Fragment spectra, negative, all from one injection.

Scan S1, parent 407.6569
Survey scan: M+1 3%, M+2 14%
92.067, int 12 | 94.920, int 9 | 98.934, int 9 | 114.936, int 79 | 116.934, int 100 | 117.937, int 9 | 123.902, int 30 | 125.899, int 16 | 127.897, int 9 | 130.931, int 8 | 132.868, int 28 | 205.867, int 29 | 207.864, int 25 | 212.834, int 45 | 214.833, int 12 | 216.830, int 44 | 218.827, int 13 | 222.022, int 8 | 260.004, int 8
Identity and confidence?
Reads as inorganic or metal-containing ion. It comes off at 1820 s. Collision energy 77.

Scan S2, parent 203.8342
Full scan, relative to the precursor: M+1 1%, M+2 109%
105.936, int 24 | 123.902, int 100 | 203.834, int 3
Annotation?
Reads as inorganic or metal-containing ion. It comes off at 1821 s. Collision energy 77.

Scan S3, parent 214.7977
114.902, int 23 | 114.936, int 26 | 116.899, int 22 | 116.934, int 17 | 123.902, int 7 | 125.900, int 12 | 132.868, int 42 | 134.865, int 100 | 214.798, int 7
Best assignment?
Reads as inorganic or metal-containing ion. It comes off at 1822 s. Collision energy 77.

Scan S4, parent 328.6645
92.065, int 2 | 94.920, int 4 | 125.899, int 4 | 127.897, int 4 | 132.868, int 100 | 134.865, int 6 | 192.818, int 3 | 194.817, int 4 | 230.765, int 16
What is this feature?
Reads as inorganic or metal-containing ion. It comes off at 1823 s. Collision energy 77.

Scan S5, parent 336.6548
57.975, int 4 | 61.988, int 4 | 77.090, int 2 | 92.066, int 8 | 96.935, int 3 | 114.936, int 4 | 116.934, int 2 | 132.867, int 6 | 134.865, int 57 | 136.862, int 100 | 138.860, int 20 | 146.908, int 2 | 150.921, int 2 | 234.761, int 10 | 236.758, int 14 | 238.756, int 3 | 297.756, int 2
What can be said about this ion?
Reads as inorganic or metal-containing ion. It comes off at 1823 s. Collision energy 77.

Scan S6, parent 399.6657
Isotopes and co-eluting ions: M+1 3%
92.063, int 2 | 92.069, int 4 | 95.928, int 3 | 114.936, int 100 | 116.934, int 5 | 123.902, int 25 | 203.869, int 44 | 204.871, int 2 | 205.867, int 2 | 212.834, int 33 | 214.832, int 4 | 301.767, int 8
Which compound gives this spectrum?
Reads as inorganic or metal-containing ion. It comes off at 1823 s. Collision energy 77.

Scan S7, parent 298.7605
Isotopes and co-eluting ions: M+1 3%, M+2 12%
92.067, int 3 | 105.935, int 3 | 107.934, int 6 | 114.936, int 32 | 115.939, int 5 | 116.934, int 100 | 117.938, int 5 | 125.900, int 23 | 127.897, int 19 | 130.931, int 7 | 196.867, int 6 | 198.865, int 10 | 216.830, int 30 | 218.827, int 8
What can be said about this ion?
Reads as inorganic or metal-containing ion. It comes off at 1826 s. Collision energy 77.

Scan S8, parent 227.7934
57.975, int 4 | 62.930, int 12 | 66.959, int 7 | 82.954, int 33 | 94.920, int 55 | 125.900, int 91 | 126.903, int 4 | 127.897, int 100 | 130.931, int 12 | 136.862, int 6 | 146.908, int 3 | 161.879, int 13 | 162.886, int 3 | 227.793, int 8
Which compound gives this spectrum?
Reads as inorganic or metal-containing ion. It comes off at 1826 s. Collision energy 77.

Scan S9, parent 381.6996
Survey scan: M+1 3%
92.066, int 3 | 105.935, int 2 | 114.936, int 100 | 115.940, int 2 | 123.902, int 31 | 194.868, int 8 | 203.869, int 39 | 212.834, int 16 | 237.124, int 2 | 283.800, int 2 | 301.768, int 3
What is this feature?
Reads as inorganic or metal-containing ion. It comes off at 1827 s. Collision energy 77.

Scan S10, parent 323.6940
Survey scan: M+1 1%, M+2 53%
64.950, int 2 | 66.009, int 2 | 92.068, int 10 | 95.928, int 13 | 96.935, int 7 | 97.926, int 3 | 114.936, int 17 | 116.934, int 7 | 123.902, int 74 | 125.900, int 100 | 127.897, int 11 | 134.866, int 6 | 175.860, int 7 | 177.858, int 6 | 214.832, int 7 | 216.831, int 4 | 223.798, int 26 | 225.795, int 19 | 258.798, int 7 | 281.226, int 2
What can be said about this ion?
Reads as inorganic or metal-containing ion. It comes off at 1827 s. Collision energy 77.

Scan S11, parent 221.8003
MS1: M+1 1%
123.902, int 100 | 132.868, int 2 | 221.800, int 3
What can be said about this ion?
Reads as inorganic or metal-containing ion. It comes off at 1831 s. Collision energy 77.

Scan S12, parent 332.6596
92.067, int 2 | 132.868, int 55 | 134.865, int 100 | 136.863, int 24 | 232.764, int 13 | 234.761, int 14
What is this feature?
Reads as inorganic or metal-containing ion. It comes off at 1831 s. Collision energy 77.

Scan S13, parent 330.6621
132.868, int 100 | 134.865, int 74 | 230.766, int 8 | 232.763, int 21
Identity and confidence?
Reads as inorganic or metal-containing ion. It comes off at 1831 s. Collision energy 77.

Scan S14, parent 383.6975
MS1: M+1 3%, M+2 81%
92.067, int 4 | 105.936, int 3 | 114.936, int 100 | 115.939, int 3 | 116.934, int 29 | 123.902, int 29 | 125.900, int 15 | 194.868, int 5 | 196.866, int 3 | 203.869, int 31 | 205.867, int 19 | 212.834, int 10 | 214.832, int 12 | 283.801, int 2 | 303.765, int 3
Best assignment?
Reads as inorganic or metal-containing ion. It comes off at 1831 s. Collision energy 77.

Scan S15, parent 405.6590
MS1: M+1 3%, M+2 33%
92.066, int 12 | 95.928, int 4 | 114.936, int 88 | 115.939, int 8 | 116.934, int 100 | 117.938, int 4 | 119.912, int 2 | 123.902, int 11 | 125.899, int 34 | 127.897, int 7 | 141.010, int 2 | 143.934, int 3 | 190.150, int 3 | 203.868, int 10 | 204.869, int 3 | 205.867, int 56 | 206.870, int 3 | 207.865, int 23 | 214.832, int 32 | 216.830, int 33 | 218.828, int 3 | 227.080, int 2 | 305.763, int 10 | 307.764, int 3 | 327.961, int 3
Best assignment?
Reads as inorganic or metal-containing ion. It comes off at 1832 s. Collision energy 77.

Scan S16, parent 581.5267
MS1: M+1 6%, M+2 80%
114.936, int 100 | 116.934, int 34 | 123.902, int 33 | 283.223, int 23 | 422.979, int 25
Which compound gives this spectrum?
Reads as inorganic or metal-containing ion. It comes off at 1833 s. Collision energy 77.

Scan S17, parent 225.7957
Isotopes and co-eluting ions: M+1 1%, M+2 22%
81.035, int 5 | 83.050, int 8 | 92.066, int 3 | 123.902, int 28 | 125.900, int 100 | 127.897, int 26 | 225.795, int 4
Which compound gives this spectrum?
No formula scored well. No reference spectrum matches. It comes off at 1835 s. Collision energy 77.

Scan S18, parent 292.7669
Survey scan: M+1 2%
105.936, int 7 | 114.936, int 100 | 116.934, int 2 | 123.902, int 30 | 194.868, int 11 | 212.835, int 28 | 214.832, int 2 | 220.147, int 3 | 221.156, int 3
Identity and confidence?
Reads as inorganic or metal-containing ion. It comes off at 1835 s. Collision energy 77.

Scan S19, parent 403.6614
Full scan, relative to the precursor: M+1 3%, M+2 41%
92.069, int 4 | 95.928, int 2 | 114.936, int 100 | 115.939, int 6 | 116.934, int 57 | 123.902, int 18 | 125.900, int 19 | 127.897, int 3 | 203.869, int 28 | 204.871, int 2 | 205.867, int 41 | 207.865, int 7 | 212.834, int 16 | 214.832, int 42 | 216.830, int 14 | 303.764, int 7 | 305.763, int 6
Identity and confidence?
Reads as inorganic or metal-containing ion. It comes off at 1836 s. Collision energy 77.

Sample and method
Acquired on: Thermo Q Exactive Orbitrap
Method: MS/MS negative mode
Run type: pooled QC
This injection: chromatography: HILIC; SeQuant ZIC-pHILIC (150 x 4.2 mm, 5 um); material: Cultured cells
Data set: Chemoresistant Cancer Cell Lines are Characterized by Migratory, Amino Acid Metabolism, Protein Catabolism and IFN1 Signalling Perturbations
